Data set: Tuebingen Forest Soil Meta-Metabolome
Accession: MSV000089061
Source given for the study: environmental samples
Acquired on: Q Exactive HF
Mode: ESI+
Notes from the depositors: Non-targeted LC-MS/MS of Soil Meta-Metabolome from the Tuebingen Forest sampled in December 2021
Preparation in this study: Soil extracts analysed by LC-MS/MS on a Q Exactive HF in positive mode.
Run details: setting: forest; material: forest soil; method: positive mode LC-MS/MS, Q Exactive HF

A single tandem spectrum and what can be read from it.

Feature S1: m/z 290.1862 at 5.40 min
134.0714 100 C7H8N3+ (loss of C9H16O2)
123.0443 69 C7H7O2+ (loss of C9H17N3)
245.1534 34 C14H19N3O+•
83.0497 15 C5H7O+
59.0498 13 C3H7O+
227.1421 12 C14H17N3+•
107.0857 12 C8H11+ (loss of C8H13N3O2)
97.0652 7 C6H9O+ (loss of C10H15N3O)
133.0649 7 C9H9O+ (loss of C7H15N3O)
273.1476 7
81.0705 7 C6H9+
135.0745 6
93.0703 6 C7H9+ (loss of C9H15N3O2)
98.0968 6 C6H12N+ (loss of C10H12N2O2)
246.1578 6
95.0496 6 C6H7O+ (loss of C10H17N3O)
217.1584 5
185.1318 5
74.0970 5 C4H12N+
124.0475 5
199.1480 5 C15H19+ (loss of CH5N3O2)
147.1169 5 C11H15+ (loss of C5H9N3O2)
Assignment: Best ion formula, uncertain: C16H24N3O2+. Estimated probability 0.63.
